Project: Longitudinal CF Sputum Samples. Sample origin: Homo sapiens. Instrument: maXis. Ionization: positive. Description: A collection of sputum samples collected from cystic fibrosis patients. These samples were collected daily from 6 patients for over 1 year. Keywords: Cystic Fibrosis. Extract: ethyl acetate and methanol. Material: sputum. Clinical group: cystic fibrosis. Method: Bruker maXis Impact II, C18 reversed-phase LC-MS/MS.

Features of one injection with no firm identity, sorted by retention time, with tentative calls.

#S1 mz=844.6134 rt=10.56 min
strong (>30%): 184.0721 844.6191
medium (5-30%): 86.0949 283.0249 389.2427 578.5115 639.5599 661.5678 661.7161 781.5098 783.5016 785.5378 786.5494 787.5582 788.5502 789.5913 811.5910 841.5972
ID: Best ion formula, uncertain: C48H88NNaO7P+. This scan alone may not settle the call.
Fragment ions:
- 86.0949 C5H12N+
- 578.5115 C36H68NO4+
- 785.5378 C45H79NaO7P+ (loss of C3H9N)
- 786.5494 C45H80NaO7P+•
- 787.5582 C45H81NaO7P+ (loss of C3H7N)
- 788.5502 C44H80NNaO7P+ (loss of C4H8)
- 789.5913 C45H85NNaO6P+•

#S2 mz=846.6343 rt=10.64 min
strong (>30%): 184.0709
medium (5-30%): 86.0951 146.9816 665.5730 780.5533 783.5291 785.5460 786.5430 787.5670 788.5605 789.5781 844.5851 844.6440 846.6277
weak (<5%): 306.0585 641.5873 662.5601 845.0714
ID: Best ion formula, uncertain: C50H89NO7P+.
Fragment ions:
- 86.0951 C5H12N+
- 846.6277 C50H89NO7P+ (precursor)

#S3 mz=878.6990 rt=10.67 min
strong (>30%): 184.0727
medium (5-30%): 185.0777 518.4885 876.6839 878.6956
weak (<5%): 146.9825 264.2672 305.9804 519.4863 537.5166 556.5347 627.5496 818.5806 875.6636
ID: Ion C52H97NO7P+, likely [M+H]+ of C52H96NO7P; structure open.
Fragment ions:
- 146.9825 C4H4O4P+
- 518.4885 C34H64NO2+
- 878.6956 C52H97NO7P+ (precursor)

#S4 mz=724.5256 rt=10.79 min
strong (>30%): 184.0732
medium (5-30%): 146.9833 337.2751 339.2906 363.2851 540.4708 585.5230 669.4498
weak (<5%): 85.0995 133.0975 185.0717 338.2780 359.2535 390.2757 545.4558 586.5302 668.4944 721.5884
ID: Best ion formula, uncertain: C41H75NO7P+.

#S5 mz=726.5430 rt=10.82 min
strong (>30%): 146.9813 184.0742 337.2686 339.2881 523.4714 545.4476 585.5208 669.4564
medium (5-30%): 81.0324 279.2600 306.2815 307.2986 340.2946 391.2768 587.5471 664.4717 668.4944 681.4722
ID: Best ion formula, uncertain: C41H77NO7P+.

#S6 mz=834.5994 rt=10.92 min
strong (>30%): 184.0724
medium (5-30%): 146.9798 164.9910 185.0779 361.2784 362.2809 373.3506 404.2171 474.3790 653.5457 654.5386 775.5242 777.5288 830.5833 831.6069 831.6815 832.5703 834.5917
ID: Ion C48H85NO8P+, likely [M+H]+ of C48H84NO8P; structure open.
Fragment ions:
- 775.5242 C45H76O8P+ (loss of C3H9N)
- 777.5288 C44H76NO8P+•
- 834.5917 C48H85NO8P+ (precursor)

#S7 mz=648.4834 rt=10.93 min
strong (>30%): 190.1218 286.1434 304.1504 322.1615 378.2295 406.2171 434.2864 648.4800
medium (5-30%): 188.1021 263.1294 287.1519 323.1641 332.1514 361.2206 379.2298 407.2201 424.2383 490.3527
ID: Best ion formula, uncertain: C38H66NO7+. This scan alone may not settle the call.

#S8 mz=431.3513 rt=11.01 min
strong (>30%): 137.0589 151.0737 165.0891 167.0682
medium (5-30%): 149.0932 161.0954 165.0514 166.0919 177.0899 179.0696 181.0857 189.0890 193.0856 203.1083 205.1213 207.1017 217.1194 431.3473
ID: Best ion formula, uncertain: C28H47O3+.
Fragment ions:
- 137.0589 C8H9O2+
- 151.0737 C9H11O2+
- 161.0954 C11H13O+
- 165.0891 C10H13O2+
- 167.0682 C9H11O3+
- 177.0899 C11H13O2+
- 179.0696 C10H11O3+
- 189.0890 C12H13O2+
- 193.0856 C11H13O3+
- 205.1213 C13H17O2+
- 431.3473 C28H47O3+ (precursor)
Ranked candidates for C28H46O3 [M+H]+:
- CC1=C(C)C2=C(CCC(C)(CCCC(C)CCCC(C)CCCC(C)C)O2)C(=O)C1=O, p=0.11
- CC(=CCC1=C(O)C(C)=C(C)C(=O)C1=O)CCCC(C)CCCC(C)CCCC(C)C, p=0.06
- Cc1c(O)cc2c(c1C)OC(C)(CCCC(C)CCCC(C)CCCC(C)C)CC2=O, p=0.05
- Cc1c(O)cc2c(c1C=O)OC(C)(CCCC(C)CCCC(C)CCCC(C)C)CC2, p=0.03
- other, p=0.75

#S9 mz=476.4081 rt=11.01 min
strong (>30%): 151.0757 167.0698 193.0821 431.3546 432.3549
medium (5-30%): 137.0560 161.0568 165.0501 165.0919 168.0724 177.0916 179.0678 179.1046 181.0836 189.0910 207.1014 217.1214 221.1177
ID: Best ion formula, uncertain: C30H54NO3+. This scan alone may not settle the call.

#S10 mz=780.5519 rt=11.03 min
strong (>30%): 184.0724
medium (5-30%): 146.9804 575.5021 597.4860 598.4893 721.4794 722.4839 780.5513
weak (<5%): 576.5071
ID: Best ion formula, uncertain: C42H80NNaO8P+. Likely class: Glycerophospholipids.
Fragment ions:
- 146.9804 C2H5NaO4P+
- 597.4860 C39H65O4+
- 780.5513 C42H80NNaO8P+ (precursor)

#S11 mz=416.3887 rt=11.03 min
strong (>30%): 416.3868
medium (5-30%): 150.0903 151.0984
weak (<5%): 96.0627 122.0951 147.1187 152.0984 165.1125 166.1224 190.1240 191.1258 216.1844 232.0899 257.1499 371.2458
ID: Best ion formula, uncertain: C28H50NO+. This scan alone may not settle the call.
Fragment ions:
- 122.0951 C8H12N+
- 150.0903 C9H12NO+
- 151.0984 C9H13NO+•
- 166.1224 C10H16NO+
- 416.3868 C28H50NO+ (precursor)

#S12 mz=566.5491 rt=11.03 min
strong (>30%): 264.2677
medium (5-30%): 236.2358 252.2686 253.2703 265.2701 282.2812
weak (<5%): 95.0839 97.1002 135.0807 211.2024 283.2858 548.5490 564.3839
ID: Tentatively the lipid Cer 36:1;O2 (C36H71NO3, [M+H]+). This scan alone may not settle the call.
Fragment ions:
- 236.2358 C16H30N+
- 264.2677 C18H34N+

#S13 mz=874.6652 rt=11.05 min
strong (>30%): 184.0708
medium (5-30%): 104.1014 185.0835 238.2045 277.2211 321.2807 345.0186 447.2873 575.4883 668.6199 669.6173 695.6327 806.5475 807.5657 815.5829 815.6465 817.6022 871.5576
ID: Best ion formula, uncertain: C52H93NO7P+.
Fragment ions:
- 447.2873 C30H39O3+
- 817.6022 C49H86O7P+ (loss of C3H7N)

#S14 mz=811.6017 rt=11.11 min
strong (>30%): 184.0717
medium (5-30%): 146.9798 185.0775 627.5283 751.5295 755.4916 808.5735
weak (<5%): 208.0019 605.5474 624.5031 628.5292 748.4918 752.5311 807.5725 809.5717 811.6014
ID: Probably PC 38:4, C46H84NO8P, as [M+H]+. What was isolated is the M+1 isotope of that ion.

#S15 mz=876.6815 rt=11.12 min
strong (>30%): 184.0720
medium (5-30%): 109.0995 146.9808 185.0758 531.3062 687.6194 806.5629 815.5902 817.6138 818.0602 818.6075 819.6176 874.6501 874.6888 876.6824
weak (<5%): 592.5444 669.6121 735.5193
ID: Lipid PC O-44:6 (C52H94NO7P, [M+H]+); chains and positions are not fixed. This scan alone may not settle the call.
Fragment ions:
- 109.0995 C8H13+
- 669.6121 C45H81O3+
- 819.6176 C49H88O7P+ (loss of C3H7N)
- 876.6824 C52H95NO7P+ (precursor)

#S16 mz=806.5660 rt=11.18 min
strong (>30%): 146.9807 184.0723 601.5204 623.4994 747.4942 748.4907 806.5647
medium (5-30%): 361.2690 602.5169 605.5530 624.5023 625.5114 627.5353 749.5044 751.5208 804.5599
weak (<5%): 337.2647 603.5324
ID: Composition C46H81NO8P+; not identified further. Likely class: Glycerophospholipids.
Fragment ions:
- 603.5324 C39H71O4+
- 627.5353 C44H69NO+•
- 747.4942 C43H72O8P+ (loss of C3H9N)
- 749.5044 C43H74O8P+ (loss of C3H7N)
- 751.5208 C43H76O8P+ (loss of C3H5N)

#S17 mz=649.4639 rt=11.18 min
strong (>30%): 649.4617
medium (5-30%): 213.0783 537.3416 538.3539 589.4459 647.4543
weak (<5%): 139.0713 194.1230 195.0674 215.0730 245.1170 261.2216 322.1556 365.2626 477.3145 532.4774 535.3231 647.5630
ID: Best ion formula, uncertain: C38H65O8+. This scan alone may not settle the call.

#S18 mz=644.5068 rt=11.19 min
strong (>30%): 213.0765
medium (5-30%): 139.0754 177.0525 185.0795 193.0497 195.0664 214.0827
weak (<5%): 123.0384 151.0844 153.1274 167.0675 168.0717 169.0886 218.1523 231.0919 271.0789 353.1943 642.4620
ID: Best ion formula, uncertain: C36H70NO8+.
Fragment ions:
- 177.0525 C10H9O3+
- 185.0795 C9H13O4+
- 195.0664 C13H9NO+•
- 213.0765 C13H11NO2+•
- 271.0789 C12H15O7+

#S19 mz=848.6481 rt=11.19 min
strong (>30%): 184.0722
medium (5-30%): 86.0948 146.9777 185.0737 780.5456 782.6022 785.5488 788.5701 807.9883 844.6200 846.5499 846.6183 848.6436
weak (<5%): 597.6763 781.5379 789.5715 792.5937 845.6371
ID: Tentatively the lipid PC O-42:6 (C50H90NO7P, [M+H]+).
Fragment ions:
- 782.6022 C45H85NO7P+ (loss of C5H6)
- 848.6436 C50H91NO7P+ (precursor)

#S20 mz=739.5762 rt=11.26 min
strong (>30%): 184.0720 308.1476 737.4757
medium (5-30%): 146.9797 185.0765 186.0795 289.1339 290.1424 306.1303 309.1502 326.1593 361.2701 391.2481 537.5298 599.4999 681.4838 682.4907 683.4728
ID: Best ion formula, uncertain: C42H80N2O6P+. This scan alone may not settle the call.

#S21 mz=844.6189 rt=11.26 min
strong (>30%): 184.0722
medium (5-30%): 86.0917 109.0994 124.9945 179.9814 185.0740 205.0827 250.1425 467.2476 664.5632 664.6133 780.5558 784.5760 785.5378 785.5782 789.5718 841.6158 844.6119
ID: Tentatively the lipid PC 42:6 (C50H88NO8P, [M+H-H2O]+).
Fragment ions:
- 250.1425 C14H20NO3+
- 664.5632 C44H74NO3+
- 785.5782 C48H82O6P+ (loss of C2H5NO)
- 789.5718 C47H82O7P+ (loss of C3H5N)
- 844.6119 C50H87NO7P+ (precursor)

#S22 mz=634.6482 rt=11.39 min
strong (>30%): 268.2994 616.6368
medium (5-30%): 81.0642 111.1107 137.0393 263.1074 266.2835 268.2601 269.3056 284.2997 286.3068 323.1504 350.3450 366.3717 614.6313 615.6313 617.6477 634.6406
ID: Ion C42H84NO2+, likely [M+H]+ of C42H83NO2; structure open.
Fragment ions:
- 266.2835 C18H36N+
- 268.2994 C18H38N+
- 366.3717 C24H48NO+
- 616.6368 C42H82NO+ (loss of H2O)
- 634.6406 C42H84NO2+ (precursor)

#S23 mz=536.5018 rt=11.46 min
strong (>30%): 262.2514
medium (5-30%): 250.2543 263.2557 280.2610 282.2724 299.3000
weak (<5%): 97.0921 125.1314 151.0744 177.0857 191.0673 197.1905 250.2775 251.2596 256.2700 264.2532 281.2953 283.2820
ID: Tentatively the lipid Cer 34:2;O2 (C34H65NO3, [M+H]+). This scan alone may not settle the call.
Fragment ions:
- 125.1314 C9H17+
- 262.2514 C18H32N+
- 280.2610 C18H34NO+

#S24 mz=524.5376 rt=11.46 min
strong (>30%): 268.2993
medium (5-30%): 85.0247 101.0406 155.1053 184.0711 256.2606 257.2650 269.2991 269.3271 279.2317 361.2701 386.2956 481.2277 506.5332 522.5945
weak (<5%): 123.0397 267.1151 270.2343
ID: Composition C34H70NO2+; not identified further. This scan alone may not settle the call.
Fragment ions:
- 155.1053 C9H15O2+
- 256.2606 C16H34NO+
- 268.2993 C18H38N+

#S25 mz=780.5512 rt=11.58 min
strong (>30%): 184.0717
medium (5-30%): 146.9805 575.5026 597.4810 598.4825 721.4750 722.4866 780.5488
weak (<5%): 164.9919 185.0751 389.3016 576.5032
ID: Best ion formula, uncertain: C42H80NNaO8P+.
Fragment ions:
- 146.9805 C2H5NaO4P+
- 721.4750 C39H71NaO8P+ (loss of C3H9N)
- 780.5488 C42H80NNaO8P+ (precursor)
